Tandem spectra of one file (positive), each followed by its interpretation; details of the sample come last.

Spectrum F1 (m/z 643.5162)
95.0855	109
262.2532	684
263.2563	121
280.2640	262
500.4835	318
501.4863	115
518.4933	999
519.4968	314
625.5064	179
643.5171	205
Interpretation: Ion C36H72N2O5P+, likely [M+H]+ of C36H71N2O5P; structure open. RT 1131 s.
Peak formulas, by exact mass: 95.0855 = C7H11+; 262.2532 = C18H32N+; 280.2640 = C18H34NO+; 500.4835 = C34H62NO+ loss of C2H10NO4P; 518.4933 = C34H64NO2+ loss of C2H8NO3P; 625.5064 = C36H70N2O4P+ loss of H2O; 643.5171 = precursor
Candidates for C36H71N2O5P [M+H]+, with the chance of each: CCCCCCCCCC=CCCC=CC(O)C(COP(=O)(O)CCN)NC(=O)CCCCCCCCCCCCCCC, p=0.57; not listed, p=0.43

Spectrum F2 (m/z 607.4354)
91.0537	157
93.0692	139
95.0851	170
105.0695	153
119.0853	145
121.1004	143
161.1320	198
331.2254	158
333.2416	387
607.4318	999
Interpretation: Ion formula probably C39H59O5+. RT 1096 s.
Peak formulas, by exact mass: 91.0537 = C7H7+; 93.0692 = C7H9+; 95.0851 = C7H11+; 105.0695 = C8H9+; 119.0853 = C9H11+; 121.1004 = C9H13+; 161.1320 = C12H17+; 331.2254 = C21H31O3+; 333.2416 = C21H33O3+; 607.4318 = precursor

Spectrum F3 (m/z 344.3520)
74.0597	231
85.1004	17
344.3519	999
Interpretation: Ion C21H46NO2+, likely [M+H]+ of C21H45NO2; structure open. RT 1105 s.
Peak formulas, by exact mass: 74.0597 = C3H8NO+; 85.1004 = C6H13+; 344.3519 = precursor
Candidates for C21H45NO2 [M+H]+, with the chance of each: 1-amino-3-octadecoxypropan-2-ol, CCCCCCCCCCCCCCCCCCOCC(O)CN, p=0.11; 2-amino-3-octadecoxypropan-1-ol, CCCCCCCCCCCCCCCCCCOCC(N)CO, p=0.04; not listed, p=0.85

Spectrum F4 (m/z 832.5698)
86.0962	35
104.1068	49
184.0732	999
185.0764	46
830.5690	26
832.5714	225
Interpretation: Ion formula probably C44H83NO11P+. RT 1148 s.
Peak formulas, by exact mass: 104.1068 = C5H14NO+

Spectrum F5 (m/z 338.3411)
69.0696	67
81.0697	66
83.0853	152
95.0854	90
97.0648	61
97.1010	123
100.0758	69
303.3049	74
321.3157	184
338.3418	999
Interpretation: Ion C22H44NO+, likely [M+H]+ of C22H43NO; structure open. Class: Fatty Acyls. RT 1130 s.
Peak formulas, by exact mass: 69.0696 = C5H9+; 81.0697 = C6H9+; 83.0853 = C6H11+; 95.0854 = C7H11+; 97.0648 = C6H9O+; 97.1010 = C7H13+; 100.0758 = C5H10NO+; 303.3049 = C22H39+ loss of H2O + NH3; 321.3157 = C22H41O+ loss of NH3; 338.3418 = precursor

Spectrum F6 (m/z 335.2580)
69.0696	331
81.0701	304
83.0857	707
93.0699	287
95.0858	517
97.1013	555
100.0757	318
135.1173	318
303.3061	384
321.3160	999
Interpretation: Ion formula probably C21H35O3+. This spectrum alone may not be enough to confirm it. RT 1131 s.
Peak formulas, by exact mass: 69.0696 = C5H9+; 81.0701 = C6H9+; 83.0857 = C6H11+; 93.0699 = C7H9+; 95.0858 = C7H11+; 97.1013 = C7H13+; 135.1173 = C10H15+

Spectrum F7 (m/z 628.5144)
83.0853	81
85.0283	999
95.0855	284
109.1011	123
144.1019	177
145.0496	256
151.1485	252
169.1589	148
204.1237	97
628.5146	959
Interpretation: Ranked ion formulas (unconfirmed): C36H70NO7+, score 0.84. Assuming C36H70NO7+: fragment formulas: 204.1237 C9H18NO4+, 169.1589 C11H21O+, 151.1485 C11H19+, 145.0496 C6H9O4+, 144.1019 C7H14NO2+, 109.1011 C8H13+, 95.0855 C7H11+, 85.0283 C4H5O2+, 83.0853 C6H11+. RT 1150 s.

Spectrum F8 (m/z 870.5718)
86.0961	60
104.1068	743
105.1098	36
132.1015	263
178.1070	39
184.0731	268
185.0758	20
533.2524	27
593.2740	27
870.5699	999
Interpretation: Low-mass fragments fit 104.1068 C5H14NO+, 86.0961 C5H12N+. Often a marker: 104.1068 (choline); isomers are possible. RT 1064 s.

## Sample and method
Source: Orbicella faveolata
Acquired on: impact II
Preparation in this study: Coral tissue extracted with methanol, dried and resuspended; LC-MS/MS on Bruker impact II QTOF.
Time: Winter
Material: coral tissue extract
Dataset: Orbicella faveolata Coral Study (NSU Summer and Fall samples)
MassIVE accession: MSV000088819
